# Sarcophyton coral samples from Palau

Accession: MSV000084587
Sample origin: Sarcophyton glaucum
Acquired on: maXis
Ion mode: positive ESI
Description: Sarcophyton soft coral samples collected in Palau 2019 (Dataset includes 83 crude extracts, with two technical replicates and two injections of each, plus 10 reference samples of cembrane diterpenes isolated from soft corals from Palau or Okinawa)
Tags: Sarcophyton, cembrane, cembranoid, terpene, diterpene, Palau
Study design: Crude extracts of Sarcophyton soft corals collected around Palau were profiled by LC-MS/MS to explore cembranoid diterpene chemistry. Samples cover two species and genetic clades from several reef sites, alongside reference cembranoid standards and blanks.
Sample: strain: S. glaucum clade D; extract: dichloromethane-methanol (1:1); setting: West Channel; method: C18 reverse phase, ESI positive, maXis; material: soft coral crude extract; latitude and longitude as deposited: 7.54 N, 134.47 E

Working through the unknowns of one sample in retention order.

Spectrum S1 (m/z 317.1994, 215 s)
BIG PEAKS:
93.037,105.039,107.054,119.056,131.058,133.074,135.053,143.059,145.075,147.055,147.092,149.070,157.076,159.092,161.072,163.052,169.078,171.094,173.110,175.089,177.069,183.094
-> No formula scored well. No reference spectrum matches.

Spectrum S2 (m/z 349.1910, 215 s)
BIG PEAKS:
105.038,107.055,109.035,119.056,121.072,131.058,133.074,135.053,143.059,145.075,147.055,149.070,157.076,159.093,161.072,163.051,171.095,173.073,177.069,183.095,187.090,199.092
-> No formula scored well. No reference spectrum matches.

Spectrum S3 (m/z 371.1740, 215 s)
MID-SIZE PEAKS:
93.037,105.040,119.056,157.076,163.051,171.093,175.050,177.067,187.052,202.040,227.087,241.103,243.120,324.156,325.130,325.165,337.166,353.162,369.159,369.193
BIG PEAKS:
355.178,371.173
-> Precursor loses H2O to 353.162, C2H6O to 325.130. No formula scored well. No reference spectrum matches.

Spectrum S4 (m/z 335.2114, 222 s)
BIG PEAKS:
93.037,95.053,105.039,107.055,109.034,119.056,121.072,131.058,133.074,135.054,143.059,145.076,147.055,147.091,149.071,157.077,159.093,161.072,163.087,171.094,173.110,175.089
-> By mass alone: 145.076 C9H9N2+. No formula scored well. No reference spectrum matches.

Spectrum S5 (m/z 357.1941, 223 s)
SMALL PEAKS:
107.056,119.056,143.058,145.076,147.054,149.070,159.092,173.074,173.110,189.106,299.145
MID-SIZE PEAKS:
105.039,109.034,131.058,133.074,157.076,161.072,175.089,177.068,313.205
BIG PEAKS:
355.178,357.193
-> Ranked ion formulas (unconfirmed): C17H30N2O4P+ 0.90. The first would be C17H29N2O4P as [M+H]+. Under C17H30N2O4P+: peaks explained: 177.068 C7H14O3P+, 149.070 C8H9N2O+, 145.076 C9H9N2+. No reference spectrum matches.

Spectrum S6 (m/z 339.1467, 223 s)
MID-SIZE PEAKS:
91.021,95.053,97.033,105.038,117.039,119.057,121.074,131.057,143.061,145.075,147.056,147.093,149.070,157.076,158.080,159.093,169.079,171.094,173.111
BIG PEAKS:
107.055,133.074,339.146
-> No formula scored well. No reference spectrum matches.

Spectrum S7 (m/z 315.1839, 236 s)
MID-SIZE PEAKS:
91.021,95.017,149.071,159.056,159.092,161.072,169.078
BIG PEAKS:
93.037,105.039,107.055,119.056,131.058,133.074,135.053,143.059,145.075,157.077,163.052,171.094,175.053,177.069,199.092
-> No formula scored well. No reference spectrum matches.

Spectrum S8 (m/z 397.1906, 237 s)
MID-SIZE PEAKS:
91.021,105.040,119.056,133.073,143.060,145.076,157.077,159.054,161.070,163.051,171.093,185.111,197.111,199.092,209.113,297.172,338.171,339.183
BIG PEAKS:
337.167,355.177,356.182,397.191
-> By mass alone: 145.076 C9H9N2+. No formula scored well. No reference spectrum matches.

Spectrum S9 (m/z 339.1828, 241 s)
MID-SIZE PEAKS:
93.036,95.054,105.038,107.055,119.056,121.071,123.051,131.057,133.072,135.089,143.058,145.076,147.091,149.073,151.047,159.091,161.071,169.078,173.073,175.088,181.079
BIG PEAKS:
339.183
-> By mass alone: 145.076 C9H9N2+. No formula scored well. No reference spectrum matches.

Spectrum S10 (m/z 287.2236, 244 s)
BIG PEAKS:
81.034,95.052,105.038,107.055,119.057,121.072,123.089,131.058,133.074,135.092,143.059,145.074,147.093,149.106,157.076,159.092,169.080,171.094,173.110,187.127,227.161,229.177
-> By mass alone: 135.092 C8H11N2+, 81.034 C5H5O+. No formula scored well. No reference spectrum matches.

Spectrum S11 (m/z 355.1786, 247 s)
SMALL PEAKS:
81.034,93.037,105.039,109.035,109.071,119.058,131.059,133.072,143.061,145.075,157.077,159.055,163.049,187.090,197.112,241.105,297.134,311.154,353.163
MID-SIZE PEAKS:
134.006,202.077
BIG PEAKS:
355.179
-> No formula scored well. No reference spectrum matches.

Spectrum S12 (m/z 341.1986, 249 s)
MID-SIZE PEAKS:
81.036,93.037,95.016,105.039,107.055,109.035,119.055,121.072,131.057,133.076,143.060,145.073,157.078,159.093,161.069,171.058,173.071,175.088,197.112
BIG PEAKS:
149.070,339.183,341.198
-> No formula scored well. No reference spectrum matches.

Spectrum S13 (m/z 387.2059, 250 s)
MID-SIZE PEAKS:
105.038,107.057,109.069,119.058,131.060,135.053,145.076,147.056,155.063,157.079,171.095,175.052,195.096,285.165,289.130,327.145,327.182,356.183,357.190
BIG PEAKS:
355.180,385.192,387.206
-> Precursor loses CH4O to 355.180. By mass alone: 145.076 C9H9N2+. No formula scored well. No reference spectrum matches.

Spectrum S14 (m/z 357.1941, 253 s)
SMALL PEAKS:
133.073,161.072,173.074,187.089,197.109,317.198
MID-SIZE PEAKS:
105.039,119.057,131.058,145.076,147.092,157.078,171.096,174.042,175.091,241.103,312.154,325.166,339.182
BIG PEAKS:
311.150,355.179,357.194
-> Precursor loses H2O to 339.182, CH4O to 325.166. By mass alone: 145.076 C9H9N2+. No formula scored well. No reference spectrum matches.

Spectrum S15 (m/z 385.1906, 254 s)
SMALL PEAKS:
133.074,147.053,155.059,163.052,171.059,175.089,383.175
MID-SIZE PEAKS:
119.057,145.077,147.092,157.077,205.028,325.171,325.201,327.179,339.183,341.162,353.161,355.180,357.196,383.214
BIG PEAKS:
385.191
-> Precursor loses CO to 357.196, CH2O to 355.180. By mass alone: 145.077 C9H9N2+. No formula scored well. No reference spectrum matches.

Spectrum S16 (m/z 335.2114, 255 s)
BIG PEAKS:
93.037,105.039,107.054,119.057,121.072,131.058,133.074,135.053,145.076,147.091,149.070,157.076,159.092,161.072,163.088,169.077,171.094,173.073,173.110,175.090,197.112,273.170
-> By mass alone: 145.076 C9H9N2+. No formula scored well. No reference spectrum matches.

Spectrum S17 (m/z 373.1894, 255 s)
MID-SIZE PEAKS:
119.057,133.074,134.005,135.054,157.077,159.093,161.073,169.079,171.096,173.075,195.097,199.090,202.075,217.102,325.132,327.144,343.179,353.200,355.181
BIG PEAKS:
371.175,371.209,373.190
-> No formula scored well. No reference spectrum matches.

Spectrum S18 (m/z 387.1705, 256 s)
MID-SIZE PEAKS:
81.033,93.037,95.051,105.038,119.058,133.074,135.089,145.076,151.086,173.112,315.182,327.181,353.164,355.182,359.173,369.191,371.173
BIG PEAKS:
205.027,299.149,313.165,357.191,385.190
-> By mass alone: 151.086 C8H11N2O+, 145.076 C9H9N2+, 81.033 C5H5O+. No formula scored well. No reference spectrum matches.

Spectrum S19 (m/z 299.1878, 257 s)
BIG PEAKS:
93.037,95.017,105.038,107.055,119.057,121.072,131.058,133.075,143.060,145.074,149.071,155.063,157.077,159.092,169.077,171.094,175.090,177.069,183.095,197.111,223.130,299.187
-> No formula scored well. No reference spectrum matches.

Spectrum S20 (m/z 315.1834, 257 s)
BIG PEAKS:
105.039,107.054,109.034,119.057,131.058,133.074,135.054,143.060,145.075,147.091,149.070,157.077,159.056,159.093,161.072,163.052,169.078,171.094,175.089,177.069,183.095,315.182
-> No formula scored well. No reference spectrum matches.

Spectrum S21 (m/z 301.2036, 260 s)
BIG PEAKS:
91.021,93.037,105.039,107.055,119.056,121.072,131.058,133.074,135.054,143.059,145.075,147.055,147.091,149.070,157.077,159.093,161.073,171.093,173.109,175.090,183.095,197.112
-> No formula scored well. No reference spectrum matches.

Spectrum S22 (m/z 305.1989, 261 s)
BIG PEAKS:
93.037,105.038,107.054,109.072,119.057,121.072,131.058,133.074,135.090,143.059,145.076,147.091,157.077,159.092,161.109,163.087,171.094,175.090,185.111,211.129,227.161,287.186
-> By mass alone: 145.076 C9H9N2+. No formula scored well. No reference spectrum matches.
